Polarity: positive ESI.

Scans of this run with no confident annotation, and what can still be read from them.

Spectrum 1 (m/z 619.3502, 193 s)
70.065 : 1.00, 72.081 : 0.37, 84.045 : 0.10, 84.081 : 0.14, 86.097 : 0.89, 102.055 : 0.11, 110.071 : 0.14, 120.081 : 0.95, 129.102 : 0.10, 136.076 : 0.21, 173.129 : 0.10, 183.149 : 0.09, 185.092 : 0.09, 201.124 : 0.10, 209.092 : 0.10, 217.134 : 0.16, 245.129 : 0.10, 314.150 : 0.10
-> By mass alone: 173.129 C8H17N2O2+, 136.076 C8H10NO+, 129.102 C6H13N2O+, 120.081 C8H10N+, 110.071 C5H8N3+, 102.055 C4H8NO2+, 86.097 C5H12N+, 84.081 C5H10N+, 84.045 C4H6NO+, 72.081 C4H10N+, 70.065 C4H8N+. Possible markers: 136.076 (tyrosine immonium), 120.081 (phenylalanine immonium), 86.097 (leucine or isoleucine immonium). Formula: undetermined. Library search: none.

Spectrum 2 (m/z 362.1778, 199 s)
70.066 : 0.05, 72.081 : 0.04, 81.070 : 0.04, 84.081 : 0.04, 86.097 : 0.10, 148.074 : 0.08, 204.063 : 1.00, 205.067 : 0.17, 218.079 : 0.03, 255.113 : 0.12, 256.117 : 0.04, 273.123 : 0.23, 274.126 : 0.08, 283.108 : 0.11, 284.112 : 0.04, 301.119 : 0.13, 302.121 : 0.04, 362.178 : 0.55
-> By mass alone: 86.097 C5H12N+, 70.066 C4H8N+. Formula: undetermined. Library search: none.

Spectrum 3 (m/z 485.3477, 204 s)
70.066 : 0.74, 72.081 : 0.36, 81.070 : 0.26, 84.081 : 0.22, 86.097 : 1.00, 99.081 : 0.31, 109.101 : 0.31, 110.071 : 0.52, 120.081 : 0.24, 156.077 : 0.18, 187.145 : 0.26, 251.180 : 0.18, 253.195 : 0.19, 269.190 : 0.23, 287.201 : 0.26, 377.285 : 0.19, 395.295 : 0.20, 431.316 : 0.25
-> Losses from the precursor: 3 H2O to 431.316. By mass alone: 156.077 C6H10N3O2+, 120.081 C8H10N+, 110.071 C5H8N3+, 109.101 C8H13+, 99.081 C6H11O+, 86.097 C5H12N+, 84.081 C5H10N+, 81.070 C6H9+, 72.081 C4H10N+, 70.066 C4H8N+. Possible markers: 120.081 (phenylalanine immonium), 110.071 (histidine immonium), 86.097 (leucine or isoleucine immonium). Formula: undetermined. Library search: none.

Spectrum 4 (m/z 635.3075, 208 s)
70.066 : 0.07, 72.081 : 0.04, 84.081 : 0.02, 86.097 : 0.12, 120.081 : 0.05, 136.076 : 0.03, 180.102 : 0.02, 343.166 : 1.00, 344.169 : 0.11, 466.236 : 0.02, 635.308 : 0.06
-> Best ion formula, uncertain: C34H43N4O8+.
Peak formulas, by exact mass: m/z 70.066 C4H8N+; m/z 72.081 C4H10N+; m/z 86.097 C5H12N+; m/z 120.081 C8H10N+; m/z 343.166 C19H23N2O4+; m/z 635.308 C34H43N4O8+ precursor

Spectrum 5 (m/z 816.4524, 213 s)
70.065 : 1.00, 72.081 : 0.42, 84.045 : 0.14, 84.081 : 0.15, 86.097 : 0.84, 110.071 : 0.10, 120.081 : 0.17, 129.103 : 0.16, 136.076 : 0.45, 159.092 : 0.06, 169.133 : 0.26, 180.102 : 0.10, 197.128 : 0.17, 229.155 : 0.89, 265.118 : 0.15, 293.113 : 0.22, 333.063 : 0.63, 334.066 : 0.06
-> Ion C40H62N7O11+, likely [M+H]+ of C40H61N7O11; structure open. Class: Carboxylic acids and derivatives.
Peak formulas, by exact mass: m/z 70.065 C4H8N+; m/z 72.081 C4H10N+; m/z 84.045 C4H6NO+; m/z 84.081 C5H10N+; m/z 86.097 C5H12N+; m/z 110.071 C5H8N3+; m/z 120.081 C8H10N+; m/z 129.103 C6H13N2O+; m/z 136.076 C8H10NO+; m/z 159.092 C10H11N2+; m/z 169.133 C9H17N2O+; m/z 180.102 C10H14NO2+; m/z 197.128 C10H17N2O2+; m/z 229.155 C11H21N2O3+; m/z 265.118 C13H17N2O4+; m/z 293.113 C14H17N2O5+

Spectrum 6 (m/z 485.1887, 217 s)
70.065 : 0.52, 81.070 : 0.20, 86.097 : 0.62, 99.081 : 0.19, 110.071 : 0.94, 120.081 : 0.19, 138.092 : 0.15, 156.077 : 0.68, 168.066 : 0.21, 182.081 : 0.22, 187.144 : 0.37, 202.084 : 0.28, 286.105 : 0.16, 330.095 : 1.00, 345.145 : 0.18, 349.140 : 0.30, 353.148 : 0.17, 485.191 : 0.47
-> By mass alone: 168.066 C8H10NO3+, 156.077 C6H10N3O2+, 138.092 C8H12NO+, 120.081 C8H10N+, 110.071 C5H8N3+, 99.081 C6H11O+, 86.097 C5H12N+, 81.070 C6H9+, 70.065 C4H8N+. Possible markers: 120.081 (phenylalanine immonium), 110.071 (histidine immonium), 86.097 (leucine or isoleucine immonium). Formula: undetermined. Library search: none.

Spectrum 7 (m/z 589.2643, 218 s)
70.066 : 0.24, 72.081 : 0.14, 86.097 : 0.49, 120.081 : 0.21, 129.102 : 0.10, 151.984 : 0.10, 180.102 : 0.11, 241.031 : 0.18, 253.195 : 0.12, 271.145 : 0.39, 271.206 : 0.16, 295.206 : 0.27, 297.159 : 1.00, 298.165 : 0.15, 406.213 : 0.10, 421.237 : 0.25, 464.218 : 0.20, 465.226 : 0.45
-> By mass alone: 129.102 C6H13N2O+, 120.081 C8H10N+, 86.097 C5H12N+, 72.081 C4H10N+, 70.066 C4H8N+. Possible markers: 120.081 (phenylalanine immonium), 86.097 (leucine or isoleucine immonium), 70.066 (proline immonium). Formula candidates: C25H42N4O10P+ (score 0.21, explains 97%). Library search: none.

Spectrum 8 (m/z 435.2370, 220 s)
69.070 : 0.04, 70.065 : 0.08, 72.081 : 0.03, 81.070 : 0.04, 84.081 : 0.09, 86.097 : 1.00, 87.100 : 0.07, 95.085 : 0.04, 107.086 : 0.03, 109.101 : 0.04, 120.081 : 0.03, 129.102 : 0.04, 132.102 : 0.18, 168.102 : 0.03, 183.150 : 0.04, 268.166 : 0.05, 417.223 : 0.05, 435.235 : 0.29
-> By mass alone: 132.102 C6H14NO2+, 86.097 C5H12N+, 84.081 C5H10N+, 70.065 C4H8N+. Possible markers: 86.097 (leucine or isoleucine immonium). Formula: undetermined. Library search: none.

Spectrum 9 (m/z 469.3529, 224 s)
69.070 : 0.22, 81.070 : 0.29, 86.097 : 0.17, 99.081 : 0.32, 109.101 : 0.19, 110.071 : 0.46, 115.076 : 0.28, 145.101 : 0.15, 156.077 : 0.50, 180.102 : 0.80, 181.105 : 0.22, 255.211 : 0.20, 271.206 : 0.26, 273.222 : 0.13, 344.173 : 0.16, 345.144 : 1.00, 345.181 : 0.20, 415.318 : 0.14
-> By mass alone: 156.077 C6H10N3O2+, 145.101 C11H13+, 115.076 C6H11O2+, 110.071 C5H8N3+, 109.101 C8H13+, 99.081 C6H11O+, 86.097 C5H12N+, 81.070 C6H9+, 69.070 C5H9+. Possible markers: 110.071 (histidine immonium), 86.097 (leucine or isoleucine immonium). Formula: undetermined. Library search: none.

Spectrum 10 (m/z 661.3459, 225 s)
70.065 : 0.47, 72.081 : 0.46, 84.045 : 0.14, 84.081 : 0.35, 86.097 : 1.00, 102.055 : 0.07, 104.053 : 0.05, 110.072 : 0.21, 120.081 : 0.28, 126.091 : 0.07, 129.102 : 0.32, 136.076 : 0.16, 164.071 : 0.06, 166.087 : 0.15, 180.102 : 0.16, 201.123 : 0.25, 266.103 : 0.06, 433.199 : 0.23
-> By mass alone: 129.102 C6H13N2O+, 126.091 C7H12NO+, 120.081 C8H10N+, 110.072 C5H8N3+, 102.055 C4H8NO2+, 86.097 C5H12N+, 84.081 C5H10N+, 84.045 C4H6NO+, 72.081 C4H10N+, 70.065 C4H8N+. Possible markers: 120.081 (phenylalanine immonium), 110.072 (histidine immonium), 86.097 (leucine or isoleucine immonium). Formula: undetermined. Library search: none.

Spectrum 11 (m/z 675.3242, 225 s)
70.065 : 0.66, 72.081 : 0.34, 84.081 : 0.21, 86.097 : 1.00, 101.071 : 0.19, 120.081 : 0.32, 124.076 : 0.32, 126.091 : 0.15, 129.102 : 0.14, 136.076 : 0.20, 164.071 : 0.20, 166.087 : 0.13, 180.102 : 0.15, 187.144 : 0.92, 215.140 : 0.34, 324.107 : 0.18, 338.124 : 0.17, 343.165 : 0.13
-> By mass alone: 166.087 C9H12NO2+, 136.076 C8H10NO+, 129.102 C6H13N2O+, 126.091 C7H12NO+, 124.076 C7H10NO+, 120.081 C8H10N+, 101.071 C4H9N2O+, 86.097 C5H12N+, 84.081 C5H10N+, 72.081 C4H10N+, 70.065 C4H8N+. Possible markers: 136.076 (tyrosine immonium), 120.081 (phenylalanine immonium), 86.097 (leucine or isoleucine immonium). Formula: undetermined. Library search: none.

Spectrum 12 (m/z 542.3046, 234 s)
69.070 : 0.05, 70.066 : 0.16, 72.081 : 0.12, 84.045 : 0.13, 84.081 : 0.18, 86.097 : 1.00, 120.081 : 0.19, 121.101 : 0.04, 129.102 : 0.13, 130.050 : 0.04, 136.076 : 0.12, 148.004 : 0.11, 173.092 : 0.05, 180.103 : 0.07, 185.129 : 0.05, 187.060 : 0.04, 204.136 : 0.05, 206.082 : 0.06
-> By mass alone: 173.092 C7H13N2O3+, 136.076 C8H10NO+, 129.102 C6H13N2O+, 120.081 C8H10N+, 86.097 C5H12N+, 84.081 C5H10N+, 84.045 C4H6NO+, 72.081 C4H10N+, 70.066 C4H8N+. Possible markers: 120.081 (phenylalanine immonium), 86.097 (leucine or isoleucine immonium), 84.081 (lysine or pipecolate immonium). Formula: undetermined. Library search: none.

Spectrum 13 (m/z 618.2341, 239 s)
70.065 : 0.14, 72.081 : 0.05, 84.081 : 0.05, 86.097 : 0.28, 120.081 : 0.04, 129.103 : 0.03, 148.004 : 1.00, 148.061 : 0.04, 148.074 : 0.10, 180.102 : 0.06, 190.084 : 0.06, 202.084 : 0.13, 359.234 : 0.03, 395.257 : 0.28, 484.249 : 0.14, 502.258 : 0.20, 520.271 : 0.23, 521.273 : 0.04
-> [M+Na]+ of C26H45NO10S2; a weak lead is 3-Sulfocholyltaurine, CC(CCC(=O)NCCS(=O)(=O)O)C1CCC2C3C(O)CC4CC(OS(=O)(=O)O)CCC4(C)C3CC(O)C12C or something close to it. Class: Steroids and steroid derivatives.
Peak formulas, by exact mass: m/z 70.065 C4H8N+; m/z 72.081 C4H10N+; m/z 84.081 C5H10N+; m/z 86.097 C5H12N+; m/z 148.074 C7H11NNaO+; m/z 180.102 C10H14NO2+; m/z 190.084 C9H13NNaO2+; m/z 202.084 C10H13NNaO2+; m/z 520.271 C26H43NNaO6S+ loss of H2O4S
Ranked candidates for C26H45NO10S2 [M+Na]+: 3-Sulfocholyltaurine, CC(CCC(=O)NCCS(=O)(=O)O)C1CCC2C3C(O)CC4CC(OS(=O)(=O)O)CCC4(C)C3CC(O)C12C 0.13; CC(CCC(=O)NCCS(=O)(=O)O)C1CCC2C3C(OS(=O)(=O)O)CC4CC(O)CCC4(C)C3CC(O)C12C 0.09; CC(CCC(=O)NCCS(=O)(=O)O)C1CCC2C3C(OS(=O)(=O)O)C(O)C4CC(O)CCC4(C)C3CCC12C 0.07; none of these 0.71

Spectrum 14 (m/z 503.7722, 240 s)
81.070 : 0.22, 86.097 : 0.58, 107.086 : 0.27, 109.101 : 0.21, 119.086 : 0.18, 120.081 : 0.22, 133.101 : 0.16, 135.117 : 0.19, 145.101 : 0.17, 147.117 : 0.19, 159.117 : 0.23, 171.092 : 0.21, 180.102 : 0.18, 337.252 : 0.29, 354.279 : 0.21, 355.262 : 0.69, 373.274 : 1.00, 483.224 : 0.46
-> By mass alone: 171.092 C11H11N2+, 159.117 C12H15+, 147.117 C11H15+, 145.101 C11H13+, 135.117 C10H15+, 133.101 C10H13+, 120.081 C8H10N+, 119.086 C9H11+, 109.101 C8H13+, 107.086 C8H11+, 86.097 C5H12N+, 81.070 C6H9+. Possible markers: 120.081 (phenylalanine immonium), 86.097 (leucine or isoleucine immonium). Formula: undetermined. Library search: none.

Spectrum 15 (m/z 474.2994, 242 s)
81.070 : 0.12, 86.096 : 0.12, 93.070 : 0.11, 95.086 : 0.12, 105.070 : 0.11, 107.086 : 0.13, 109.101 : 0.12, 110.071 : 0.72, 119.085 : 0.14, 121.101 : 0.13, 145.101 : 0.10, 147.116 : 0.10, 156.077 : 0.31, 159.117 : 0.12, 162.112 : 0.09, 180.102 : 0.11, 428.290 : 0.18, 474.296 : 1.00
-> By mass alone: 159.117 C12H15+, 147.116 C11H15+, 145.101 C11H13+, 121.101 C9H13+, 119.085 C9H11+, 110.071 C5H8N3+, 109.101 C8H13+, 107.086 C8H11+, 105.070 C8H9+, 95.086 C7H11+, 93.070 C7H9+, 86.096 C5H12N+, 81.070 C6H9+. Possible markers: 110.071 (histidine immonium), 86.096 (leucine or isoleucine immonium). Formula candidates: C23H44N3O5S+ (score 0.14, explains 94%). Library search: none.

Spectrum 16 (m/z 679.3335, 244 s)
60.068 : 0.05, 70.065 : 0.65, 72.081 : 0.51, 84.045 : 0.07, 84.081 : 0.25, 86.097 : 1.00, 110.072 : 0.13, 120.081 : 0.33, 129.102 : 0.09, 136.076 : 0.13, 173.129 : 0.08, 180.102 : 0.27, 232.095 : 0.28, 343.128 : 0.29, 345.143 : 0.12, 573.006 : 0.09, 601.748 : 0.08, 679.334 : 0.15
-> By mass alone: 136.076 C8H10NO+, 129.102 C6H13N2O+, 120.081 C8H10N+, 110.072 C5H8N3+, 86.097 C5H12N+, 84.081 C5H10N+, 84.045 C4H6NO+, 72.081 C4H10N+, 70.065 C4H8N+. Possible markers: 120.081 (phenylalanine immonium), 86.097 (leucine or isoleucine immonium), 84.081 (lysine or pipecolate immonium). Formula: undetermined. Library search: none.

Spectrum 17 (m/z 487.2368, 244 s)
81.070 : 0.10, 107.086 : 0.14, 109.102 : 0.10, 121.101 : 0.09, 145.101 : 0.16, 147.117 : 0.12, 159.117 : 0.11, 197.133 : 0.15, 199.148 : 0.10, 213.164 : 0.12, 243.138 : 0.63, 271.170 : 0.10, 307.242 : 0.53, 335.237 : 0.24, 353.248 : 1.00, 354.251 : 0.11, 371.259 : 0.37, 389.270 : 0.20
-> Ion C24H39O8S+, likely [M+H]+ of C24H38O8S; structure open. Class: Steroids and steroid derivatives.
Peak formulas, by exact mass: m/z 81.070 C6H9+; m/z 107.086 C8H11+; m/z 109.102 C8H13+; m/z 121.101 C9H13+; m/z 145.101 C11H13+; m/z 147.117 C11H15+; m/z 159.117 C12H15+; m/z 197.133 C15H17+; m/z 199.148 C15H19+; m/z 213.164 C16H21+; m/z 243.138 C16H19O2+; m/z 271.170 C18H23O2+; m/z 307.242 C23H31+ loss of CH8O8S; m/z 389.270 C24H37O4+ loss of H2O4S

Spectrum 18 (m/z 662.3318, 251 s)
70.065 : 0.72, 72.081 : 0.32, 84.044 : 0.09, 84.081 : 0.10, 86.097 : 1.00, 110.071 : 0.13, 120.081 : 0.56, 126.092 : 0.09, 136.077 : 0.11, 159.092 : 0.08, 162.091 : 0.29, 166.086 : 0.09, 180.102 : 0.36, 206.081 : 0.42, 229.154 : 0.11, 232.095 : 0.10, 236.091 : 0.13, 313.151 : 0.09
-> By mass alone: 159.092 C10H11N2+, 126.092 C7H12NO+, 120.081 C8H10N+, 110.071 C5H8N3+, 86.097 C5H12N+, 84.081 C5H10N+, 84.044 C4H6NO+, 72.081 C4H10N+, 70.065 C4H8N+. Possible markers: 120.081 (phenylalanine immonium), 86.097 (leucine or isoleucine immonium), 70.065 (proline immonium). Formula: undetermined. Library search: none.

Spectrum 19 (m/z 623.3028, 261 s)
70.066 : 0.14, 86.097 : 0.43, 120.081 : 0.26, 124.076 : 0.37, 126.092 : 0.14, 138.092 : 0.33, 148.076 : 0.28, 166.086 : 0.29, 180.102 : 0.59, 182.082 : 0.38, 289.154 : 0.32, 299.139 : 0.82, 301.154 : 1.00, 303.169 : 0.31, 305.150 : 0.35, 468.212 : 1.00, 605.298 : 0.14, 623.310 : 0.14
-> By mass alone: 138.092 C8H12NO+, 126.092 C7H12NO+, 124.076 C7H10NO+, 120.081 C8H10N+, 86.097 C5H12N+, 70.066 C4H8N+. Possible markers: 120.081 (phenylalanine immonium), 86.097 (leucine or isoleucine immonium). Formula: undetermined. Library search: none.

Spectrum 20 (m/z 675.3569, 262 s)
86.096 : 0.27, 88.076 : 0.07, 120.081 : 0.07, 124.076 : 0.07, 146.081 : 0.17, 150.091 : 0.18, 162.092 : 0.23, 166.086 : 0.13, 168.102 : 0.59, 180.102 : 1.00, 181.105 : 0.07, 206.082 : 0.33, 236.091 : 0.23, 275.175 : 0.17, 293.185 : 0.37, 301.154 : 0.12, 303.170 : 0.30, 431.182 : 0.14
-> By mass alone: 146.081 C6H12NO3+, 124.076 C7H10NO+, 120.081 C8H10N+, 88.076 C4H10NO+, 86.096 C5H12N+. Possible markers: 86.096 (leucine or isoleucine immonium). Formula: undetermined. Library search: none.

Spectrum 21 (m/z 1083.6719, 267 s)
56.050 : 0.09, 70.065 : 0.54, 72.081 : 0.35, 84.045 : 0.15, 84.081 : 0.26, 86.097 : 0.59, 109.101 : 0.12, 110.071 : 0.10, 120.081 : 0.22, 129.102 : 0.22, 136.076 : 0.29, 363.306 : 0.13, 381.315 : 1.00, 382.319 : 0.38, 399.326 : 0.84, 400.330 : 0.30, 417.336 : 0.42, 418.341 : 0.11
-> By mass alone: 136.076 C8H10NO+, 129.102 C6H13N2O+, 120.081 C8H10N+, 110.071 C5H8N3+, 109.101 C8H13+, 86.097 C5H12N+, 84.081 C5H10N+, 84.045 C4H6NO+, 72.081 C4H10N+, 70.065 C4H8N+, 56.050 C3H6N+. Possible markers: 136.076 (tyrosine immonium), 120.081 (phenylalanine immonium), 86.097 (leucine or isoleucine immonium). Formula: undetermined. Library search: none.

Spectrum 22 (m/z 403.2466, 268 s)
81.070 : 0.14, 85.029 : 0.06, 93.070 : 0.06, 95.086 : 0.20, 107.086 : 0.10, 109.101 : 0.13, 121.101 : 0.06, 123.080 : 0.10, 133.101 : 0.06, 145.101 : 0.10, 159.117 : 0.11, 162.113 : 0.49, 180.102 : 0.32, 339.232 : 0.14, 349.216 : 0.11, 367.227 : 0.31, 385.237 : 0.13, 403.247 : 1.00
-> Best ion formula, uncertain: C24H35O5+. This scan alone may not settle the call.
Peak formulas, by exact mass: m/z 81.070 C6H9+; m/z 85.029 C4H5O2+; m/z 93.070 C7H9+; m/z 95.086 C7H11+; m/z 107.086 C8H11+; m/z 109.101 C8H13+; m/z 121.101 C9H13+; m/z 123.080 C8H11O+; m/z 133.101 C10H13+; m/z 145.101 C11H13+; m/z 159.117 C12H15+; m/z 339.232 C23H31O2+ loss of CH2O2 + H2O; m/z 349.216 C24H29O2+ loss of 3 H2O; m/z 367.227 C24H31O3+ loss of 2 H2O; m/z 385.237 C24H33O4+ loss of H2O; m/z 403.247 C24H35O5+ precursor
Ranked candidates for C24H34O5 [M+H]+: Bufogenin B, CC12CCC(O)CC1CCC1C2CCC2(C)C(c3ccc(=O)oc3)C(O)CC12O 0.06; Telocinobufagin, CC12CCC(O)CC1(O)CCC1C2CCC2(C)C(c3ccc(=O)oc3)CCC12O 0.05; none of these 0.89

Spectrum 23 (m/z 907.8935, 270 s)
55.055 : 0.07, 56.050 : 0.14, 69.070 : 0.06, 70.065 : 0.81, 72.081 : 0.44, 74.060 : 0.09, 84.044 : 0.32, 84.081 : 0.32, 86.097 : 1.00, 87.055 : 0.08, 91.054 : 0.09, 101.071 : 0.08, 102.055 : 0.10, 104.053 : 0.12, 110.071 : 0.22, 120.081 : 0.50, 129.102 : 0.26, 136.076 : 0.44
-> By mass alone: 136.076 C8H10NO+, 129.102 C6H13N2O+, 120.081 C8H10N+, 110.071 C5H8N3+, 102.055 C4H8NO2+, 101.071 C4H9N2O+, 91.054 C7H7+, 87.055 C3H7N2O+, 86.097 C5H12N+, 84.081 C5H10N+, 84.044 C4H6NO+, 74.060 C3H8NO+, 72.081 C4H10N+, 70.065 C4H8N+, 69.070 C5H9+, 56.050 C3H6N+, 55.055 C4H7+. Possible markers: 136.076 (tyrosine immonium), 120.081 (phenylalanine immonium), 110.071 (histidine immonium). Formula: undetermined. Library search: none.

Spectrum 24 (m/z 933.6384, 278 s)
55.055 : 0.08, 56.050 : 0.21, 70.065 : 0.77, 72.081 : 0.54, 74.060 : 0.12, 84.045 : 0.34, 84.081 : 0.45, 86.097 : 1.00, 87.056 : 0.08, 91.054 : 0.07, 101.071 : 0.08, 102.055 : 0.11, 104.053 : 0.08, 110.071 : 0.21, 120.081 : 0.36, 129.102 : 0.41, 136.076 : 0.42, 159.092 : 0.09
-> By mass alone: 159.092 C10H11N2+, 136.076 C8H10NO+, 129.102 C6H13N2O+, 120.081 C8H10N+, 110.071 C5H8N3+, 102.055 C4H8NO2+, 101.071 C4H9N2O+, 91.054 C7H7+, 87.056 C3H7N2O+, 86.097 C5H12N+, 84.081 C5H10N+, 84.045 C4H6NO+, 74.060 C3H8NO+, 72.081 C4H10N+, 70.065 C4H8N+, 56.050 C3H6N+, 55.055 C4H7+. Possible markers: 136.076 (tyrosine immonium), 120.081 (phenylalanine immonium), 110.071 (histidine immonium). Formula: undetermined. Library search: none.

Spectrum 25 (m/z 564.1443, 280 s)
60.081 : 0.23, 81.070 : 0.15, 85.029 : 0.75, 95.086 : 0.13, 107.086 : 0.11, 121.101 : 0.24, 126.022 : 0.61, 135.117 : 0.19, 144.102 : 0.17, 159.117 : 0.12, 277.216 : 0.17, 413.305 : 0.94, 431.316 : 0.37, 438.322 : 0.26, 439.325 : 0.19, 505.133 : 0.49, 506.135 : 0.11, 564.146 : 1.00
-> By mass alone: 159.117 C12H15+, 144.102 C7H14NO2+, 135.117 C10H15+, 121.101 C9H13+, 107.086 C8H11+, 95.086 C7H11+, 85.029 C4H5O2+, 81.070 C6H9+, 60.081 C3H10N+. Possible markers: 85.029 (the acylcarnitine marker). Formula: undetermined. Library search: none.
